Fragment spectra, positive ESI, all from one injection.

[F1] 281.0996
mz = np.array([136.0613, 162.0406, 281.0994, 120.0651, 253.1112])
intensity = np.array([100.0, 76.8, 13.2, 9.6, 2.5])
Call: Tentatively 3-hydroxy-2-(7H-purin-6-ylcarbamoylamino)butanoic acid, CC(O)C(NC(=O)Nc1ncnc2nc[nH]c12)C(=O)O (C10H12N6O4, [M+H]+). Eluted at 2.1 min.
Annotated peaks: 281.0994: C10H13N6O4+ precursor | 162.0406: C6H4N5O+ | 136.0613: C5H6N5+ | 120.0651: C4H10NO3+
Candidates for C10H12N6O4 [M+H]+, with the chance of each: 3-hydroxy-2-(7H-purin-6-ylcarbamoylamino)butanoic acid, CC(O)C(NC(=O)Nc1ncnc2nc[nH]c12)C(=O)O 66% | not listed 34%

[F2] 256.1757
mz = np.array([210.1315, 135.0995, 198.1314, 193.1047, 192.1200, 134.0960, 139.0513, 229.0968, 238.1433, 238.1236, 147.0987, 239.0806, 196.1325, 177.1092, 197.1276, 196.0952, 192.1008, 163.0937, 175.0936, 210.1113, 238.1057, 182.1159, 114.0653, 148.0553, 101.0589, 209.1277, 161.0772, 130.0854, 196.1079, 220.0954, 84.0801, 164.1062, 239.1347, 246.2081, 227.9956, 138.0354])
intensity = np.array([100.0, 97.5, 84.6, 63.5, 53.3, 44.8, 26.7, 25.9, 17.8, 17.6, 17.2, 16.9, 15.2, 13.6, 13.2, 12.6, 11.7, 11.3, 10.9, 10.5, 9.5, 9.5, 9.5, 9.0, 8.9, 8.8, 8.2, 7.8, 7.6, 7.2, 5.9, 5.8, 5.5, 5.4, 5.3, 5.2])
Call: Fragments with one fitting formula: 114.0653 C4H8N3O+, 84.0801 C5H10N+. Eluted at 2.2 min.

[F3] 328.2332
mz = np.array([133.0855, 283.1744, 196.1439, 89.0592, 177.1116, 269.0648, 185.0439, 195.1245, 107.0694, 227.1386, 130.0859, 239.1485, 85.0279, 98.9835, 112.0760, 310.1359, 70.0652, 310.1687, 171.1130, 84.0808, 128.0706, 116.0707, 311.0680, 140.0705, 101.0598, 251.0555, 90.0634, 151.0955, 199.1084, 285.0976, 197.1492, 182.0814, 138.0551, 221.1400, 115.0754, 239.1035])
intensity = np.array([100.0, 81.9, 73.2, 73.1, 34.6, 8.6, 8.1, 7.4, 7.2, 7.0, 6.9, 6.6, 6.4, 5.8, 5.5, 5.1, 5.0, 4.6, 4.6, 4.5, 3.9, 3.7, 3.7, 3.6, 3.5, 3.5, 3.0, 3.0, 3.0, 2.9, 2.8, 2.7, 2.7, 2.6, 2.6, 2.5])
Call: Tentatively CCOCCOCCOCCOCCOCCOCCO (C14H30O7, [M+NH4]+). Likely class: Organooxygen compounds. Eluted at 2.3 min.
Annotated peaks: 283.1744: C12H27O7+ | 239.1485: C10H23O6+ | 177.1116: C8H17O4+ | 133.0855: C6H13O3+ | 107.0694: C4H11O3+ | 89.0592: C4H9O2+ | 85.0279: C4H5O2+
Candidates for C14H30O7 [M+NH4]+, with the chance of each: CCOCCOCCOCCOCCOCCOCCO 58% | not listed 42%

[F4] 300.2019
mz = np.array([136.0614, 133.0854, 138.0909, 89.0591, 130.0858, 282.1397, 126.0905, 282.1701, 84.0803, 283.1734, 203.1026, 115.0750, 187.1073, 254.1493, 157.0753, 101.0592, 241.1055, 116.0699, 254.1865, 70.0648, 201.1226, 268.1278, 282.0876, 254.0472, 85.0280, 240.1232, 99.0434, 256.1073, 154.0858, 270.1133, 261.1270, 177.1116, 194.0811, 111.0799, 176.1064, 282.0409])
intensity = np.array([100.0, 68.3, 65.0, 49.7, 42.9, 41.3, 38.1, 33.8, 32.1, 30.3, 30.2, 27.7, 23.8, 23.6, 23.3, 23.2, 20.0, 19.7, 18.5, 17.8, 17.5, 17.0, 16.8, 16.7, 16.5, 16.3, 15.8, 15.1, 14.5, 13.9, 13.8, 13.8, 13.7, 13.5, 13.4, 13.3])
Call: Tentative composition C12H30NO7+. Eluted at 2.3 min.

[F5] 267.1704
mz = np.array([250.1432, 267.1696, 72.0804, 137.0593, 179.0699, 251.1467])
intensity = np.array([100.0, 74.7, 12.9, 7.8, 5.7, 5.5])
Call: Likely COc1cc(CCC(=O)NCCCCN)ccc1O (C14H22N2O3, [M+H]+). Likely class: Phenols. Eluted at 2.3 min.
Annotated peaks: 267.1696: C14H23N2O3+ precursor | 250.1432: C14H20NO3+ | 179.0699: C10H11O3+ from *C(=O)CCc1ccc(O)c(OC)c1 | 137.0593: C8H9O2+ from *Cc1ccc(O)c(OC)c1 | 72.0804: C4H10N+ from *CCCCN
Candidates for C14H22N2O3 [M+H]+, with the chance of each: COc1cc(CCC(=O)NCCCCN)ccc1O 74% | not listed 26%

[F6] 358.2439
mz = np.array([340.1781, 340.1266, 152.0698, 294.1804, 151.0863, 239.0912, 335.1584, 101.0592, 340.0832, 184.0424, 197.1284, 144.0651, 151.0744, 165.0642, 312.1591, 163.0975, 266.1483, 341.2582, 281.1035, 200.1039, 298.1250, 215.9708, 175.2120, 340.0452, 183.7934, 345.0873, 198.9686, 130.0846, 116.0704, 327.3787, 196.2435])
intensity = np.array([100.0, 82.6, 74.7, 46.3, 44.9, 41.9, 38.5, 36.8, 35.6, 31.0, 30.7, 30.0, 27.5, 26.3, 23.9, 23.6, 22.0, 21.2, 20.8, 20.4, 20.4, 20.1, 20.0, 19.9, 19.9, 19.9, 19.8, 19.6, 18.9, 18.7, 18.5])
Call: Tentative composition C15H36NO8+. This scan alone may not settle the call. Eluted at 2.4 min.

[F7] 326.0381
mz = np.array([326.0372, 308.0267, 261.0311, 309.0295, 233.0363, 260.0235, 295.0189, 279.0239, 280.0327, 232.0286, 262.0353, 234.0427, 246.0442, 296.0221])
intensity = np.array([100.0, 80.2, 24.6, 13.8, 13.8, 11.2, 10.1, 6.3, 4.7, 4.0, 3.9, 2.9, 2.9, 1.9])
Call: Likely Urothion, CSc1c(C(O)CO)sc2nc3nc(N)[nH]c(=O)c3nc12 (C11H11N5O3S2, [M+H]+). Likely class: Pteridines and derivatives. Eluted at 2.4 min.
Annotated peaks: 326.0372: C11H12N5O3S2+ precursor | 308.0267: C11H10N5O2S2+ | 295.0189: C10H9N5O2S2+• | 261.0311: C10H7N5O2S+• | 260.0235: C10H6N5O2S+ | 232.0286: C9H6N5OS+
Candidates for C11H11N5O3S2 [M+H]+, with the chance of each: Urothion, CSc1c(C(O)CO)sc2nc3nc(N)[nH]c(=O)c3nc12 77% | not listed 23%

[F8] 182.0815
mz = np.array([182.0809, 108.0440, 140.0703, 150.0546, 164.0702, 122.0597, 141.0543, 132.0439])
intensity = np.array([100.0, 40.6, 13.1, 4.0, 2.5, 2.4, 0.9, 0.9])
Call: Tentatively N-(4-hydroxy-3-methoxyphenyl)acetamide, COc1cc(NC(C)=O)ccc1O (C9H11NO3, [M+H]+). Eluted at 2.4 min.
Annotated peaks: 182.0809: C9H12NO3+ precursor | 164.0702: C9H10NO2+ | 150.0546: C8H8NO2+ | 140.0703: C7H10NO2+ | 122.0597: C7H8NO+ | 108.0440: C6H6NO+
Candidates for C9H11NO3 [M+H]+, with the chance of each: N-(4-hydroxy-3-methoxyphenyl)acetamide, COc1cc(NC(C)=O)ccc1O 53% | N-(3-hydroxy-4-methoxyphenyl)acetamide, COc1ccc(NC(C)=O)cc1O 9% | not listed 38%

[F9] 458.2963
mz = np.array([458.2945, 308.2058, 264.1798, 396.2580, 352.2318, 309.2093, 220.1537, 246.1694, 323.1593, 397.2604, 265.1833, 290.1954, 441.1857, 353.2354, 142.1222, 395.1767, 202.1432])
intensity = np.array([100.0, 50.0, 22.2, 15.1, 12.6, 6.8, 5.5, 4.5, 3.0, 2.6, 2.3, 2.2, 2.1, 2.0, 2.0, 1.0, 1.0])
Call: C20H44NO10+; most likely C20H43NO10 as [M+H]+. No structure assigned. Eluted at 2.5 min.
Annotated peaks: 458.2945: C20H44NO10+ precursor | 396.2580: C18H38NO8+ | 352.2318: C16H34NO7+ | 308.2058: C14H30NO6+ | 264.1798: C12H26NO5+ | 246.1694: C12H24NO4+ | 220.1537: C10H22NO4+
Candidates for C20H43NO10 [M+H]+, with the chance of each: OCCOCCOCCOCCN(CCOCCOCCO)CCOCCOCCO (in silico) 15% | OCCOCCOCCOCCN(CCOCCO)CCOCCOCCOCCO (in silico) 3% | not listed 82%

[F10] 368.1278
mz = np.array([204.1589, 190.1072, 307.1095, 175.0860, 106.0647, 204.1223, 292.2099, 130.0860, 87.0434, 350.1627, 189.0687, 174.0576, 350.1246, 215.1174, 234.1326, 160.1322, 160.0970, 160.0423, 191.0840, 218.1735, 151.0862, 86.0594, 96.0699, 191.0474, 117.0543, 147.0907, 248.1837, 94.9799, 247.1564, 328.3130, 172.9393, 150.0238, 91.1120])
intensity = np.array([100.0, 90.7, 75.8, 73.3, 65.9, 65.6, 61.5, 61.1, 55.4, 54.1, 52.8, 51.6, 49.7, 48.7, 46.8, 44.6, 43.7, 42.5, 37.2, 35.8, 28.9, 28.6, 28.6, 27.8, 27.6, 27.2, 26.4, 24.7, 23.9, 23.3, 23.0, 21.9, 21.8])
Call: Tentative composition C16H22N3O5S+. Eluted at 2.5 min.
Annotated peaks: 307.1095: C15H19N2O3S+ | 247.1564: C15H21NO2+• | 215.1174: C13H15N2O+ | 204.1223: C9H18NO4+ | 190.1072: C8H16NO4+ | 175.0860: C10H11N2O+ | 174.0576: C7H12NO2S+ | 160.1322: C8H18NO2+ | 160.0970: C7H14NO3+ | 160.0423: C6H10NO2S+ | 151.0862: C8H11N2O+ | 150.0238: C7H6N2S+• | 147.0907: C9H11N2+ | 130.0860: C6H12NO2+ | 117.0543: C5H9O3+ | 106.0647: C7H8N+ | 94.9799: CH3O3S+ | 87.0434: C4H7O2+ | 86.0594: C4H8NO+

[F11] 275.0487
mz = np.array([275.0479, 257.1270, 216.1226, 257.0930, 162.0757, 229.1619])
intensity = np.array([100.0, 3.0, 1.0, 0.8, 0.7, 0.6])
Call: Tentative composition C13H11N2O3S+. Eluted at 2.5 min.

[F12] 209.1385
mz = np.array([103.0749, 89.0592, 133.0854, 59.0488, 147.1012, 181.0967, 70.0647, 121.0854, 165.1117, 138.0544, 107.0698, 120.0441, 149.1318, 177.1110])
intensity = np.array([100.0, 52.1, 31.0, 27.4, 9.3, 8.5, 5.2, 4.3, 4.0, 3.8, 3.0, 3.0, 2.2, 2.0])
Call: Likely COCCOCCOCCOCCO (C9H20O5, [M+H]+). Likely class: Organooxygen compounds. Eluted at 2.6 min.
Annotated peaks: 165.1117: C7H17O4+ | 147.1012: C7H15O3+ from *CCOCCOCCOC | 133.0854: C6H13O3+ | 121.0854: C5H13O3+ | 103.0749: C5H11O2+ from *CCOCCOC | 89.0592: C4H9O2+ | 59.0488: C3H7O+
Candidates for C9H20O5 [M+H]+, with the chance of each: COCCOCCOCCOCCO 81% | not listed 19%

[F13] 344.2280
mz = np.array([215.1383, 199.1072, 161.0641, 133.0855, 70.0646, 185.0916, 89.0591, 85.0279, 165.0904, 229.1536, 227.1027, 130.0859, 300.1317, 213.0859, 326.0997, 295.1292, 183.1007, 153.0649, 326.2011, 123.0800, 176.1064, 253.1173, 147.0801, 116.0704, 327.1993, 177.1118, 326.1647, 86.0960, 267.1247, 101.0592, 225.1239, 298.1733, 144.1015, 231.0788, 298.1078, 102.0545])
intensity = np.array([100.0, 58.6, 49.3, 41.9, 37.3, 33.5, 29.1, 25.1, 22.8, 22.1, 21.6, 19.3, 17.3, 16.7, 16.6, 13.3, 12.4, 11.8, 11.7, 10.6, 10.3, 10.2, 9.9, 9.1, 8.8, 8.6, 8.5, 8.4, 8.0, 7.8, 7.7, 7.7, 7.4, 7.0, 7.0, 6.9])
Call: Tentative composition C14H34NO8+. Eluted at 2.6 min.

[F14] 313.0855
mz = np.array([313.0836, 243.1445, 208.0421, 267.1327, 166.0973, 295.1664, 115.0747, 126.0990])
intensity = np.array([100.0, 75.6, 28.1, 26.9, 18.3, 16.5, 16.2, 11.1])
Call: Composition C13H17N2O5S+; not identified further. This scan alone may not settle the call. Eluted at 2.6 min.

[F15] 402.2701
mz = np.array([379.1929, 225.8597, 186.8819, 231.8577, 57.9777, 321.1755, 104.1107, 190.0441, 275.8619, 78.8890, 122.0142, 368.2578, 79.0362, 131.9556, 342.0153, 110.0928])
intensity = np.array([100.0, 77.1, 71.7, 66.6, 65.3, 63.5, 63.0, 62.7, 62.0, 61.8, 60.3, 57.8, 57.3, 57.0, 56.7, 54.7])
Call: Tentative composition C17H40NO9+. This scan alone may not settle the call. Eluted at 2.7 min.

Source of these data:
Source given for the study: environmental samples
Instrument: LTQ Orbitrap Elite
Material: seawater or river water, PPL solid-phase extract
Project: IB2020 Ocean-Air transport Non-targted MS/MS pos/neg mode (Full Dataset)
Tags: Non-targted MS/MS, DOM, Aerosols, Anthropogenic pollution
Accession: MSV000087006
